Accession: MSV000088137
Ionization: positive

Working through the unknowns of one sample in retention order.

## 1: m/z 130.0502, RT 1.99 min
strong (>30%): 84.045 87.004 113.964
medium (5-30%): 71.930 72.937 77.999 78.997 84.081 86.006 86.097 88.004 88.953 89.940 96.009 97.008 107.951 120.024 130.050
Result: C5H8NO3+; most likely C5H7NO3 as [M+H]+. No structure assigned. Some main peaks are unassigned, so the spectrum may be mixed.

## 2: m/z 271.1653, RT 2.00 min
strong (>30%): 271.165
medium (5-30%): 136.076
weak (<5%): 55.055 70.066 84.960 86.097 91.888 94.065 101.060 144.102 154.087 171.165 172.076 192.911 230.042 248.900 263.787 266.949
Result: Best ion formula, uncertain: C13H23N2O4+. A better scan would help confirm this. (p = 0.71).
Peaks:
- 55.055 C4H7+
- 70.066 C4H8N+
- 86.097 C5H12N+
- 94.065 C6H8N+
- 101.060 C5H9O2+
- 136.076 C8H10NO+
- 144.102 C7H14NO2+
- 154.087 C8H12NO2+
- 172.076 C11H10NO+
- 271.165 precursor

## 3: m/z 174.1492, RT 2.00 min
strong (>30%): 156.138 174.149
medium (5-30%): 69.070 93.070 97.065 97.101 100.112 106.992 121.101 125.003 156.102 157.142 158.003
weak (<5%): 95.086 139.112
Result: Tentatively 9-aminononanoic acid, NCCCCCCCCC(=O)O (C9H19NO2, [M+H]+). (p = 0.65).
Chance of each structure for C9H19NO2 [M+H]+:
- 9-aminononanoic acid, NCCCCCCCCC(=O)O, p=0.65
- none of these, p=0.35
Peaks:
- 69.070 C5H9+
- 93.070 C7H9+
- 95.086 C7H11+
- 97.065 C6H9O+
- 97.101 C7H13+
- 100.112 C6H14N+
- 121.101 C9H13+
- 139.112 C9H15O+
- 156.138 C9H18NO+
- 174.149 precursor
